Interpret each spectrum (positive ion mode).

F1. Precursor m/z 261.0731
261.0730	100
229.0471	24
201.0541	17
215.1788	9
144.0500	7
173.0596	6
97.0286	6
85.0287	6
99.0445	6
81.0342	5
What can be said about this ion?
Likely formula C12H14O5 ([M+Na]+, ion C12H14NaO5+). Another ion of the same compound would help confirm this. Observed at 4.0 min.
Peak formulas, by exact mass: m/z 261.0730 C12H14NaO5+ (precursor); m/z 229.0471 C11H10NaO4+ loss of CH4O; m/z 201.0541 C12H9O3+ loss of H5NaO2; m/z 173.0596 C11H9O2+ loss of CH5NaO3; m/z 99.0445 C5H7O2+ loss of C7H7NaO3; m/z 97.0286 C5H5O2+ loss of C7H9NaO3; m/z 85.0287 C4H5O2+ loss of C8H9NaO3; m/z 81.0342 C5H5O+ loss of C7H9NaO4

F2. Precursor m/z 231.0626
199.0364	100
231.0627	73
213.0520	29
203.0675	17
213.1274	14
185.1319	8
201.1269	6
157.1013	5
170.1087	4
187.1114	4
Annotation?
Likely formula C11H12O4 ([M+Na]+, ion C11H12NaO4+). This scan alone may not settle the call. Observed at 3.8 min.
Peak formulas, by exact mass: m/z 231.0627 C11H12NaO4+ (precursor); m/z 213.0520 C11H10NaO3+ loss of H2O; m/z 203.0675 C10H12NaO3+ loss of CO; m/z 199.0364 C10H8NaO3+ loss of CH4O

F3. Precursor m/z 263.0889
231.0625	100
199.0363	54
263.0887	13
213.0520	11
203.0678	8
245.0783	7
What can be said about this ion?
Likely formula C12H16O5 ([M+Na]+, ion C12H16NaO5+). This scan alone may not settle the call. Observed at 3.9 min.
Peak formulas, by exact mass: m/z 263.0887 C12H16NaO5+ (precursor); m/z 245.0783 C12H14NaO4+ loss of H2O; m/z 231.0625 C11H12NaO4+ loss of CH4O; m/z 203.0678 C10H12NaO3+ loss of C2H4O2

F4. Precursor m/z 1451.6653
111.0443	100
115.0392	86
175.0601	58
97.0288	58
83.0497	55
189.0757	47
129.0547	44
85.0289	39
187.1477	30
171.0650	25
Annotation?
By mass alone: 129.0547 C6H9O3+, 115.0392 C5H7O3+, 111.0443 C6H7O2+, 97.0288 C5H5O2+, 85.0289 C4H5O2+, 83.0497 C5H7O+. Observed at 3.9 min.

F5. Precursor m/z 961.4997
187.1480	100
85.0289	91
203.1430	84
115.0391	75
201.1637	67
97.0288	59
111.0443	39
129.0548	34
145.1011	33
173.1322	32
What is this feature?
Tentatively CC1OC(OC2C(OC(=O)C34CCC(C)(C)CC3C3=CCC5C6(C)CC(O)C(OC7OC(CO)C(O)C(O)C7O)C(C)(CO)C6C(O)CC5(C)C3(C)CC4O)OCC(O)C2O)C(O)C(O)C1O or a related isomer (C47H76O20, [M+H]+). Observed at 3.9 min.
Peak formulas, by exact mass: m/z 203.1430 C14H19O+; m/z 201.1637 C15H21+; m/z 187.1480 C14H19+; m/z 173.1322 C13H17+; m/z 145.1011 C11H13+; m/z 129.0548 C6H9O3+; m/z 115.0391 C5H7O3+; m/z 111.0443 C6H7O2+; m/z 97.0288 C5H5O2+; m/z 85.0289 C4H5O2+

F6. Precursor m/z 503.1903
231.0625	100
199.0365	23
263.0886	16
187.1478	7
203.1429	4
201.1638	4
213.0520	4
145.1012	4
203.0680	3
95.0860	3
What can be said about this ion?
Ion formula probably C24H32NaO10+. Observed at 3.8 min.
Peak formulas, by exact mass: m/z 263.0886 C12H16NaO5+; m/z 231.0625 C11H12NaO4+; m/z 199.0365 C10H8NaO3+; m/z 187.1478 C14H19+

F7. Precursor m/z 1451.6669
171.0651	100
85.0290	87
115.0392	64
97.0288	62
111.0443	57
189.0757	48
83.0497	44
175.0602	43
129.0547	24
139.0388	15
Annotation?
By mass alone: 139.0388 C7H7O3+, 129.0547 C6H9O3+, 115.0392 C5H7O3+, 111.0443 C6H7O2+, 97.0288 C5H5O2+, 85.0290 C4H5O2+, 83.0497 C5H7O+. Observed at 4.0 min.

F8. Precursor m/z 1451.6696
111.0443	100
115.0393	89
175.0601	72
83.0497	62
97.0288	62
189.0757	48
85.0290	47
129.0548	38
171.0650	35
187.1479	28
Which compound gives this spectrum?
By mass alone: 129.0548 C6H9O3+, 115.0393 C5H7O3+, 111.0443 C6H7O2+, 97.0288 C5H5O2+, 85.0290 C4H5O2+, 83.0497 C5H7O+. Observed at 3.9 min.

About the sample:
Source: Stachytarpheta cayennensis
Acquired on: Q Exactive
Preparation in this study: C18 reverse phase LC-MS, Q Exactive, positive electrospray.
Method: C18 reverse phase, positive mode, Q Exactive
Extract: methanol-water (4:1)
Latitude and longitude as deposited: 21.63 N, 158.04 W
Material: plant
Dataset: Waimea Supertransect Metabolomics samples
